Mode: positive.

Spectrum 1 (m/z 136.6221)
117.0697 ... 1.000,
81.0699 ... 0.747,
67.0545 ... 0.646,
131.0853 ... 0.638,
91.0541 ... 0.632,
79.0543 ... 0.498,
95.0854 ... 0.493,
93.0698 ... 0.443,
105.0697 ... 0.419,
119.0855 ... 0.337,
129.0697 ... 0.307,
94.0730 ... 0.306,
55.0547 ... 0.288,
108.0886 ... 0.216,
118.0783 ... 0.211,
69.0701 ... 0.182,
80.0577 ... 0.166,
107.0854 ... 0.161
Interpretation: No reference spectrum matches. No formula scored well. Elutes at 4.7 min.

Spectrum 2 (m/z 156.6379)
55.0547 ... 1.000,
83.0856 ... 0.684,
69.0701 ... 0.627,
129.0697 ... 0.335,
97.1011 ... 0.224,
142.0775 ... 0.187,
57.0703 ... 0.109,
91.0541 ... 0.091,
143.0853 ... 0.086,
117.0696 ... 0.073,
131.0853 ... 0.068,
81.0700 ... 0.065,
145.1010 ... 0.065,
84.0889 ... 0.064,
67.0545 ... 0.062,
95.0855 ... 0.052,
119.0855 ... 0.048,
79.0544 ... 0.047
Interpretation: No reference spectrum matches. No formula scored well. Elutes at 4.7 min.

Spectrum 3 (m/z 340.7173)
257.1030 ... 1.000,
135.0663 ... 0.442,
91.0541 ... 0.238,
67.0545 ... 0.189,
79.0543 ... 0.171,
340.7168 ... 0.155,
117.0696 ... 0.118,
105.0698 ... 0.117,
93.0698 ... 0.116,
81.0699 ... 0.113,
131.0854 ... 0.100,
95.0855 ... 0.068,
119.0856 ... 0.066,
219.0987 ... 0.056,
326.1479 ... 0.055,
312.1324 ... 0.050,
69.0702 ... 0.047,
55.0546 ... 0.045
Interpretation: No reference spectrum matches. No formula scored well. Small ions: 135.0663 C6H7N4+, 131.0854 C10H11+, 119.0856 C9H11+, 117.0696 C9H9+, 105.0698 C8H9+, 95.0855 C7H11+, 93.0698 C7H9+, 91.0541 C7H7+, 81.0699 C6H9+, 79.0543 C6H7+, 67.0545 C5H7+. Elutes at 4.8 min.

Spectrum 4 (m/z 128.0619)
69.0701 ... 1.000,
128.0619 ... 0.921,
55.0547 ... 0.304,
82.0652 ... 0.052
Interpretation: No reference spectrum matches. No formula scored well. Elutes at 4.8 min.

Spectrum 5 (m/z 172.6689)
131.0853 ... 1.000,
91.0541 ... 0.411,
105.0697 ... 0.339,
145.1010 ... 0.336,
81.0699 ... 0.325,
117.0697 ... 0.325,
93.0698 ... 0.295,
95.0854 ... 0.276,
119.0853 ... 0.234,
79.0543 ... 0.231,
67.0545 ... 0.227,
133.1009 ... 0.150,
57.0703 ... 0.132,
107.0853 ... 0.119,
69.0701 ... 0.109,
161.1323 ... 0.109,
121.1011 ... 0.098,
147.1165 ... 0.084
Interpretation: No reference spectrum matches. No formula scored well. Elutes at 4.8 min.

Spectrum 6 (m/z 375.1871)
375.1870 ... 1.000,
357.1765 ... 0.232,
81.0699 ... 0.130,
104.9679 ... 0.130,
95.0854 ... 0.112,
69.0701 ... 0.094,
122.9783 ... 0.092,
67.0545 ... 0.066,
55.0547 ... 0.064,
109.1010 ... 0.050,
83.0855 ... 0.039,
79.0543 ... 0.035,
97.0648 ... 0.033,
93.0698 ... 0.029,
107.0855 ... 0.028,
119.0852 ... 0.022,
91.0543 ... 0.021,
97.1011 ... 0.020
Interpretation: Best ion formula, uncertain: C15H27N4O7+. This spectrum alone may not be enough to confirm it. Elutes at 4.8 min.
Annotated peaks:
  375.1870 C15H27N4O7+ precursor
  357.1765 C15H25N4O6+ (H2O lost)
  119.0852 C9H11+
  109.1010 C8H13+
  107.0855 C8H11+
  97.1011 C7H13+
  97.0648 C6H9O+
  95.0854 C7H11+
  93.0698 C7H9+
  91.0543 C7H7+
  83.0855 C6H11+
  81.0699 C6H9+
  79.0543 C6H7+
  69.0701 C5H9+
  67.0545 C5H7+
  55.0547 C4H7+

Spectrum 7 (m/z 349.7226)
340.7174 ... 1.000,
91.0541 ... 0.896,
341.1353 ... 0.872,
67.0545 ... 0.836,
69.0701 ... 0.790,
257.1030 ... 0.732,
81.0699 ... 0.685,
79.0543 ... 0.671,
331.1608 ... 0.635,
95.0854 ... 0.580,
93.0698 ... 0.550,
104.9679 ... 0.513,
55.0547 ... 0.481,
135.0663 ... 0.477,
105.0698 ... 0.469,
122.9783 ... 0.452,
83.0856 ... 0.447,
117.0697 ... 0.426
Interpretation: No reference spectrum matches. No formula scored well. Small ions: 135.0663 C6H7N4+, 117.0697 C9H9+, 105.0698 C8H9+, 95.0854 C7H11+, 93.0698 C7H9+, 91.0541 C7H7+, 83.0856 C6H11+, 81.0699 C6H9+, 79.0543 C6H7+, 69.0701 C5H9+, 67.0545 C5H7+. Elutes at 4.8 min.

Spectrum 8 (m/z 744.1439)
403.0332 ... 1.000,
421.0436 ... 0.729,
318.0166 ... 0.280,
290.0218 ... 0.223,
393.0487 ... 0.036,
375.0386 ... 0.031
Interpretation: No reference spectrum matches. Ranked ion formulas (unconfirmed): C24H35NNaO24+ (100% of fragment height). Elutes at 4.8 min.

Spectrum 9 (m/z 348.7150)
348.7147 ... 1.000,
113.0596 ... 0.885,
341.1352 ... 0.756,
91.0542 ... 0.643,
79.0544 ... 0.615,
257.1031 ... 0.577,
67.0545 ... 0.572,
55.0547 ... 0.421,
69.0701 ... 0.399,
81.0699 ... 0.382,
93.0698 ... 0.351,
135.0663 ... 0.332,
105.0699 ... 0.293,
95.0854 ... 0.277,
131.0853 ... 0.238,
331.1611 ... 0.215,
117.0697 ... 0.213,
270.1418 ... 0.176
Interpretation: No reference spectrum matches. No formula scored well. Small ions: 135.0663 C6H7N4+, 131.0853 C10H11+, 117.0697 C9H9+, 113.0596 C6H9O2+, 105.0699 C8H9+, 95.0854 C7H11+, 93.0698 C7H9+, 91.0542 C7H7+, 81.0699 C6H9+, 79.0544 C6H7+, 69.0701 C5H9+, 67.0545 C5H7+. Elutes at 4.9 min.

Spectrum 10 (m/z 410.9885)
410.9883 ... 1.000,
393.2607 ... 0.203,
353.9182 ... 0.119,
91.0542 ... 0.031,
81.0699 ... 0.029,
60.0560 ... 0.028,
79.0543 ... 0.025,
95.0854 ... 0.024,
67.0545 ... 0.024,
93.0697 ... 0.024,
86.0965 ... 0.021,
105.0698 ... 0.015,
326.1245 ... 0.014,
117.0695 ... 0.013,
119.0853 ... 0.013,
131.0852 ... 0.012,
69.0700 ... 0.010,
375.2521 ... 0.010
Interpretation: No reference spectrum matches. No formula scored well. Small ions: 131.0852 C10H11+, 119.0853 C9H11+, 117.0695 C9H9+, 105.0698 C8H9+, 95.0854 C7H11+, 93.0697 C7H9+, 91.0542 C7H7+, 86.0965 C5H12N+, 81.0699 C6H9+, 79.0543 C6H7+, 69.0700 C5H9+, 67.0545 C5H7+. Elutes at 4.9 min.

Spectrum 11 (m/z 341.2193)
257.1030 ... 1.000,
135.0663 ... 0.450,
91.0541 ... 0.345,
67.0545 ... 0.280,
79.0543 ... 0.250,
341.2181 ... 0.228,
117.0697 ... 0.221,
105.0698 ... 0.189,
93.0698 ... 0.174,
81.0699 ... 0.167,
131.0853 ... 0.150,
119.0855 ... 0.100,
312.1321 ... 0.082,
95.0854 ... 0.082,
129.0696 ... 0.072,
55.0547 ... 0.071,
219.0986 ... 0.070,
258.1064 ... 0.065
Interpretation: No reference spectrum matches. No formula scored well. Small ions: 135.0663 C6H7N4+, 131.0853 C10H11+, 129.0696 C10H9+, 119.0855 C9H11+, 117.0697 C9H9+, 105.0698 C8H9+, 95.0854 C7H11+, 93.0698 C7H9+, 91.0541 C7H7+, 81.0699 C6H9+, 79.0543 C6H7+, 67.0545 C5H7+. Elutes at 4.9 min.

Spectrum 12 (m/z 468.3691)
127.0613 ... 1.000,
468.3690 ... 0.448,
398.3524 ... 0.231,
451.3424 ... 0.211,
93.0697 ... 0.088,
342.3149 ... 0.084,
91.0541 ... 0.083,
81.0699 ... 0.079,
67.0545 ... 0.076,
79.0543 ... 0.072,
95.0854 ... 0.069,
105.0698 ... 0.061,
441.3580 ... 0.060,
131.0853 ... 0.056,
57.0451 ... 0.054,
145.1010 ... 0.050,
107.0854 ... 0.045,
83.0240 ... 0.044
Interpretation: Ion C28H46N5O+, likely [M+H]+ of C28H45N5O; structure open. Elutes at 5.0 min.
Annotated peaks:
  468.3690 C28H46N5O+ precursor
  451.3424 C28H43N4O+ (NH3 lost)
  441.3580 C27H45N4O+ (HCN lost)
  398.3524 C26H44N3+ (C2H2N2O lost)
  342.3149 C24H40N+
  145.1010 C11H13+
  131.0853 C10H11+
  127.0613 C4H7N4O+
  107.0854 C8H11+
  105.0698 C8H9+
  95.0854 C7H11+
  93.0697 C7H9+
  91.0541 C7H7+
  83.0240 C3H3N2O+
  81.0699 C6H9+
  79.0543 C6H7+
  67.0545 C5H7+
  57.0451 C2H5N2+

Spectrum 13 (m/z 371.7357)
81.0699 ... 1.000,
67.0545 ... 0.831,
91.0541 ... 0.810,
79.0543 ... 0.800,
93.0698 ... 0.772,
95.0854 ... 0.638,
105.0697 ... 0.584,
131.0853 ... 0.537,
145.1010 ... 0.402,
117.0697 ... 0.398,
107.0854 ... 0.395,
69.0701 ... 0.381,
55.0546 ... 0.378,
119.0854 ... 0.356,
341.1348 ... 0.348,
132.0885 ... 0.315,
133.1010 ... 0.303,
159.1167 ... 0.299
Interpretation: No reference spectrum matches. No formula scored well. Small ions: 159.1167 C12H15+, 145.1010 C11H13+, 133.1010 C10H13+, 131.0853 C10H11+, 119.0854 C9H11+, 117.0697 C9H9+, 107.0854 C8H11+, 105.0697 C8H9+, 95.0854 C7H11+, 93.0698 C7H9+, 91.0541 C7H7+, 81.0699 C6H9+, 79.0543 C6H7+, 69.0701 C5H9+, 67.0545 C5H7+. Elutes at 5.0 min.

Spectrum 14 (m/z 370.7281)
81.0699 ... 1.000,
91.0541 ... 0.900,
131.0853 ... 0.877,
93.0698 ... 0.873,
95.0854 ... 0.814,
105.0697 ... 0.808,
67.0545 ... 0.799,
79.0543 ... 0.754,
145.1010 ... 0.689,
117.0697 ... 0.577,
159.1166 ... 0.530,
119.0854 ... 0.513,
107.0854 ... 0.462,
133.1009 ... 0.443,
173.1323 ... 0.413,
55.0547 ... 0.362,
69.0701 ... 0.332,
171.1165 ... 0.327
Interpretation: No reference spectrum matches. No formula scored well. Small ions: 159.1166 C12H15+, 145.1010 C11H13+, 133.1009 C10H13+, 131.0853 C10H11+, 119.0854 C9H11+, 117.0697 C9H9+, 107.0854 C8H11+, 105.0697 C8H9+, 95.0854 C7H11+, 93.0698 C7H9+, 91.0541 C7H7+, 81.0699 C6H9+, 79.0543 C6H7+, 69.0701 C5H9+, 67.0545 C5H7+. Elutes at 5.0 min.

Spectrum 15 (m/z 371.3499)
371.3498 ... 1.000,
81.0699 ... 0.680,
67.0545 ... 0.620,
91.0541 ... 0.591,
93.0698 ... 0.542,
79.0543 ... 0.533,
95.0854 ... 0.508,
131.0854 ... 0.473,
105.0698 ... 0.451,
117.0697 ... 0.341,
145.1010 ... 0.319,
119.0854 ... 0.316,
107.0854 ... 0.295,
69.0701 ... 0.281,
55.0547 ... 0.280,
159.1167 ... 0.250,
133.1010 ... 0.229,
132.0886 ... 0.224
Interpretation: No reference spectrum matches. No formula scored well. Small ions: 159.1167 C12H15+, 145.1010 C11H13+, 133.1010 C10H13+, 131.0854 C10H11+, 119.0854 C9H11+, 117.0697 C9H9+, 107.0854 C8H11+, 105.0698 C8H9+, 95.0854 C7H11+, 93.0698 C7H9+, 91.0541 C7H7+, 81.0699 C6H9+, 79.0543 C6H7+, 69.0701 C5H9+, 67.0545 C5H7+. Elutes at 5.0 min.

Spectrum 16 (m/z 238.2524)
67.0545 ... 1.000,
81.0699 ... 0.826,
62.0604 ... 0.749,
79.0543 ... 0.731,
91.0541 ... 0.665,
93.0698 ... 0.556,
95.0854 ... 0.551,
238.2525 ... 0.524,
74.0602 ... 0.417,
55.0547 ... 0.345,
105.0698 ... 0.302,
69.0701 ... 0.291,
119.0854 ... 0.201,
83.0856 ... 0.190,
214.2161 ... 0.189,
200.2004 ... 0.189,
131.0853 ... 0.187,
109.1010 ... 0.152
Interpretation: Best ion formula, uncertain: C16H32N+. Elutes at 5.0 min.
Annotated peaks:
  238.2525 C16H32N+ precursor
  109.1010 C8H13+
  95.0854 C7H11+
  93.0698 C7H9+
  83.0856 C6H11+
  81.0699 C6H9+
  79.0543 C6H7+
  69.0701 C5H9+
  67.0545 C5H7+
  55.0547 C4H7+

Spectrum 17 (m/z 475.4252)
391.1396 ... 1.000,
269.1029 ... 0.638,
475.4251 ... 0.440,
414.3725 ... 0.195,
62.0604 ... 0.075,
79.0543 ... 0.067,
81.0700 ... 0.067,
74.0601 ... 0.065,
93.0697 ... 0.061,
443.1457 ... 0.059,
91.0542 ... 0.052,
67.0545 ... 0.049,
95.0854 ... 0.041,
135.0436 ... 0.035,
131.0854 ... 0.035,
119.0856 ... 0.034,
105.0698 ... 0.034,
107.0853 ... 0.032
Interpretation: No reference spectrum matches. No formula scored well. Small ions: 93.0697 C7H9+, 91.0542 C7H7+, 81.0700 C6H9+, 79.0543 C6H7+, 74.0601 C3H8NO+, 62.0604 C2H8NO+. Elutes at 5.0 min.

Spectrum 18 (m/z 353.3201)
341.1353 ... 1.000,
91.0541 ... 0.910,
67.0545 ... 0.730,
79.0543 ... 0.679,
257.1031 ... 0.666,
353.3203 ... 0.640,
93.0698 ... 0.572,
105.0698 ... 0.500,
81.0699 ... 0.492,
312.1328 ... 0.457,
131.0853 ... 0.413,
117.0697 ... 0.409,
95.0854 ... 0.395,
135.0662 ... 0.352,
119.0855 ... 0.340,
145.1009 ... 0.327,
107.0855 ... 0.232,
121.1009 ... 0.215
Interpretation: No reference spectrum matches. No formula scored well. Small ions: 145.1009 C11H13+, 135.0662 C6H7N4+, 131.0853 C10H11+, 119.0855 C9H11+, 117.0697 C9H9+, 107.0855 C8H11+, 105.0698 C8H9+, 95.0854 C7H11+, 93.0698 C7H9+, 91.0541 C7H7+, 81.0699 C6H9+, 79.0543 C6H7+, 67.0545 C5H7+. Elutes at 5.0 min.

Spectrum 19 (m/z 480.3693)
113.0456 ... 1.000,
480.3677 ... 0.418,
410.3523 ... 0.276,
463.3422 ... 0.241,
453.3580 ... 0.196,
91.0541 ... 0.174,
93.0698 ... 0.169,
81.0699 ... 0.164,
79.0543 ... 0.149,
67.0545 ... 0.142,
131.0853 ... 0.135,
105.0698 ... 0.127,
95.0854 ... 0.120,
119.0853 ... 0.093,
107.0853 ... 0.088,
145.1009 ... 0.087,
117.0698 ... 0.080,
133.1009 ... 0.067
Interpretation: Ion C29H46N5O+, likely [M+H]+ of C29H45N5O; structure open. Elutes at 5.0 min.
Annotated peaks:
  480.3677 C29H46N5O+ precursor
  463.3422 C29H43N4O+ (NH3 lost)
  453.3580 C28H45N4O+ (HCN lost)
  410.3523 C27H44N3+ (C2H2N2O lost)
  145.1009 C11H13+
  133.1009 C10H13+
  131.0853 C10H11+
  119.0853 C9H11+
  117.0698 C9H9+
  107.0853 C8H11+
  105.0698 C8H9+
  95.0854 C7H11+
  93.0698 C7H9+
  91.0541 C7H7+
  81.0699 C6H9+
  79.0543 C6H7+
  67.0545 C5H7+

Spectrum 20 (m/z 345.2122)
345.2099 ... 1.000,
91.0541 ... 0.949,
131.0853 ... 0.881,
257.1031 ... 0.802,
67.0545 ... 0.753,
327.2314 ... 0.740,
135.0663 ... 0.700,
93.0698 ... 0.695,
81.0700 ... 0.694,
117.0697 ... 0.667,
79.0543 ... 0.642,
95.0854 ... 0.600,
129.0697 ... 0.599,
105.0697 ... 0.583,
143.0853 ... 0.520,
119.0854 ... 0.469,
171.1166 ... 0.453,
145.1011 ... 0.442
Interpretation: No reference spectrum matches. No formula scored well. Small ions: 145.1011 C11H13+, 143.0853 C11H11+, 135.0663 C6H7N4+, 131.0853 C10H11+, 129.0697 C10H9+, 119.0854 C9H11+, 117.0697 C9H9+, 105.0697 C8H9+, 95.0854 C7H11+, 93.0698 C7H9+, 91.0541 C7H7+, 81.0700 C6H9+, 79.0543 C6H7+, 67.0545 C5H7+. Elutes at 5.1 min.

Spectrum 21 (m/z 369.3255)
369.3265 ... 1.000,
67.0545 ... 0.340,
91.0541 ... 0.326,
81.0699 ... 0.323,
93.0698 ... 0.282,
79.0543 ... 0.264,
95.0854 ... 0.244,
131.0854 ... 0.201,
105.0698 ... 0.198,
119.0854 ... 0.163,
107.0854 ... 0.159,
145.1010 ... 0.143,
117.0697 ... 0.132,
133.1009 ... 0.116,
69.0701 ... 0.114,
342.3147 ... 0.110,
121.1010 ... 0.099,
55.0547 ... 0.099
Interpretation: Best ion formula, uncertain: C25H41N2+. This scan alone may not settle the call. Elutes at 5.1 min.
Annotated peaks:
  369.3265 C25H41N2+ precursor
  342.3147 C24H40N+ (HCN lost)
  145.1010 C11H13+
  133.1009 C10H13+
  131.0854 C10H11+
  119.0854 C9H11+
  117.0697 C9H9+
  107.0854 C8H11+
  105.0698 C8H9+
  95.0854 C7H11+
  93.0698 C7H9+
  91.0541 C7H7+
  81.0699 C6H9+
  79.0543 C6H7+
  69.0701 C5H9+
  67.0545 C5H7+
  55.0547 C4H7+

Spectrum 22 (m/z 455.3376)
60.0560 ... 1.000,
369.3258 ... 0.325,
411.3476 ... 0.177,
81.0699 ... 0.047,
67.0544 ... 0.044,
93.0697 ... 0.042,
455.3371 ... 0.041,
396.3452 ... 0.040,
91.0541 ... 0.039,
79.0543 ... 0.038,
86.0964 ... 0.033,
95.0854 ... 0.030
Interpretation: Best ion formula, uncertain: C27H43N4O2+. Elutes at 5.1 min.
Annotated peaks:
  455.3371 C27H43N4O2+ precursor
  411.3476 C26H43N4+ (CO2 lost)
  369.3258 C25H41N2+ (C2H2N2O2 lost)
  93.0697 C7H9+
  81.0699 C6H9+
  67.0544 C5H7+

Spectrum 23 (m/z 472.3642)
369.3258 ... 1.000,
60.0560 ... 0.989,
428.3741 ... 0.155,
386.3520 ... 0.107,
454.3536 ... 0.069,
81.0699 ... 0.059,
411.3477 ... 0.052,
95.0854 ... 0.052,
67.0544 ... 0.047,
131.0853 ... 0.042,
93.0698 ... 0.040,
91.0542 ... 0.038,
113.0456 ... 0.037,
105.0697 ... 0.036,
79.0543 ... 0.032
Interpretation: Best ion formula, uncertain: C27H46N5O2+. Elutes at 5.1 min.
Annotated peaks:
  454.3536 C27H44N5O+ (H2O lost)
  428.3741 C26H46N5+ (CO2 lost)
  411.3477 C26H43N4+ (CH3NO2 lost)
  386.3520 C25H44N3+ (C2H2N2O2 lost)
  369.3258 C25H41N2+
  131.0853 C10H11+
  95.0854 C7H11+
  81.0699 C6H9+
  67.0544 C5H7+

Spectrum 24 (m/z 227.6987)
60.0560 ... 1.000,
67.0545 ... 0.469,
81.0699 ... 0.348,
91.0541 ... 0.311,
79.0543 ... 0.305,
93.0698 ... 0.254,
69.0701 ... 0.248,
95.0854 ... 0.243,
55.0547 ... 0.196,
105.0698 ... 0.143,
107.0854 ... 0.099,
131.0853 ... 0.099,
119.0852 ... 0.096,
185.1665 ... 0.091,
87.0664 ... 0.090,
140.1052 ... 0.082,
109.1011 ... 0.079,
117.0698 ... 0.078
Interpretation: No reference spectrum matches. No formula scored well. Elutes at 5.1 min.

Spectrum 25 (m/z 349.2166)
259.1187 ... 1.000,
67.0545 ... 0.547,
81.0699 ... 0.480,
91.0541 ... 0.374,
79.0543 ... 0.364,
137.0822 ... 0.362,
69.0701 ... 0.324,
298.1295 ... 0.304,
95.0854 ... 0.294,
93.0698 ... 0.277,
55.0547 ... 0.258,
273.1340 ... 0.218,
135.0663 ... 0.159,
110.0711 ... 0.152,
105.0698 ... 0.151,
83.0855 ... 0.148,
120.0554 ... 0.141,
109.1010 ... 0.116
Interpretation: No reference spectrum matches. No formula scored well. Small ions: 137.0822 C6H9N4+, 135.0663 C6H7N4+, 120.0554 C6H6N3+, 110.0711 C5H8N3+, 109.1010 C8H13+, 105.0698 C8H9+, 95.0854 C7H11+, 93.0698 C7H9+, 91.0541 C7H7+, 83.0855 C6H11+, 81.0699 C6H9+, 79.0543 C6H7+, 69.0701 C5H9+, 67.0545 C5H7+. Elutes at 5.1 min.

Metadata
Source given for the study: environmental samples
Acquired on: Q Exactive
Method: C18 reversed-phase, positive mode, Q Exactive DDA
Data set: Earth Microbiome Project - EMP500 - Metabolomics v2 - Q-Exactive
